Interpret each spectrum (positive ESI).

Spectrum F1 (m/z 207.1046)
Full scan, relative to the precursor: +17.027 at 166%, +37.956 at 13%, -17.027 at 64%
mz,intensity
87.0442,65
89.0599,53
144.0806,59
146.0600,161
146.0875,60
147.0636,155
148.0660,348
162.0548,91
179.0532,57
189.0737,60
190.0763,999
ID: Tentative composition C11H13N2O2+. The selected precursor is its M+2 isotope peak. RT = 270 s Collision energy 30.

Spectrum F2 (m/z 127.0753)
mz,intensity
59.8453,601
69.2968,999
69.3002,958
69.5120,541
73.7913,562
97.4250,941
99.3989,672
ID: Composition C7H11O2+; not identified further. This scan alone may not settle the call. Much of the strong signal is not assigned to this ion. The spectrum may be mixed. RT = 270 s Collision energy 30.

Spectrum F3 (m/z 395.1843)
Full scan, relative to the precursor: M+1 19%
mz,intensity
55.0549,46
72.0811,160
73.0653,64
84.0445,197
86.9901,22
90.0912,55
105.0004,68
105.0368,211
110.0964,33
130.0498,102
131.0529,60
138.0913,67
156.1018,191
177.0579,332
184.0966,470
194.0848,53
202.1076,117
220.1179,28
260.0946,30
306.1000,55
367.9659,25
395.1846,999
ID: Candidate ion formulas, none certain: C16H31N2O7S+, score 0.53. If right, neutral C16H30N2O7S, [M+H]+. Under C16H31N2O7S+: main product ions: 306.1000 C12H20NO6S+, 260.0946 C11H18NO4S+, 220.1179 C9H18NO5+, 202.1076 C9H16NO4+, 194.0848 C7H16NO3S+, 184.0966 C9H14NO3+, 177.0579 C7H13O3S+, 156.1018 C8H14NO2+, 138.0913 C8H12NO+, 131.0529 C6H11OS+, 130.0498 C5H8NO3+, 110.0964 C7H12N+, 105.0368 C4H9OS+, 105.0004 C3H5O2S+, 90.0912 C4H12NO+, 86.9901 C3H3OS+, 84.0445 C4H6NO+, 73.0653 C4H9O+, 72.0811 C4H10N+, 55.0549 C4H7+. RT = 271 s Collision energy 30.

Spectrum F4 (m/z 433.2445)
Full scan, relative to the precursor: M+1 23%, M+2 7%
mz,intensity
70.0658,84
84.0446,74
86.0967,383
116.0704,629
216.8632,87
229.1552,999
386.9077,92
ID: Fragments with one fitting formula: 116.0704 C5H10NO2+, 86.0967 C5H12N+, 84.0446 C4H6NO+. Commonly read as 86.0967 (leucine or isoleucine immonium), though other structures fit. Candidate ion formulas, none certain: C22H33N4O5+, score 0.38. RT = 272 s Collision energy 30.

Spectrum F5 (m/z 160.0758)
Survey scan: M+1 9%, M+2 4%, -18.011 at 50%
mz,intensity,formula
55.9349,95,
56.9354,74,
72.0812,68,
90.9478,44,
113.9638,82,
118.0651,999,C8H8N+ loss of C2H2O
129.9516,56,
130.0653,73,C9H8N+ indolylmethyl (quinolinium)
131.9744,240,
132.0806,459,C9H10N+ loss of CO
133.0842,371,
137.9865,91,
143.0688,52,
144.0810,203,
149.9846,145,
160.0757,729,C10H10NO+ precursor
ID: [M+H]+ of C10H9NO, probably Indole-3-acetaldehyde, O=CCc1c[nH]c2ccccc12. Class: Indoles and derivatives. This scan alone may not settle the call. RT = 273 s Collision energy 30.
Ranked candidates for C10H9NO [M+H]+: Indole-3-acetaldehyde, O=CCc1c[nH]c2ccccc12, p=0.75; something else, p=0.25

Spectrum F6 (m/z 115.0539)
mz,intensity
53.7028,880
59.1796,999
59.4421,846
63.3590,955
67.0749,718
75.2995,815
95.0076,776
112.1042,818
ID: Composition C9H7+; not identified further. May be an in-source fragment. Much of the strong signal is not assigned to this ion. The spectrum may be mixed. RT = 273 s Collision energy 30.

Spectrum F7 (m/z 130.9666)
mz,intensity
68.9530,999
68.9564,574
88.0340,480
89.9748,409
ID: Reads as inorganic or metal-containing ion. The spectrum may be mixed. RT = 286 s Collision energy 30.

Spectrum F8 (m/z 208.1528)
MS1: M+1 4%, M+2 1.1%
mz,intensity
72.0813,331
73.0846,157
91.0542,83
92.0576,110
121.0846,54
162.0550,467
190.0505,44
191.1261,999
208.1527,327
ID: Composition C12H19N2O+; not identified further. The selected precursor is its M+1 isotope peak. RT = 289 s Collision energy 30.

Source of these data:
MS platform: Thermo Scientific Q Exactive Plus
Repository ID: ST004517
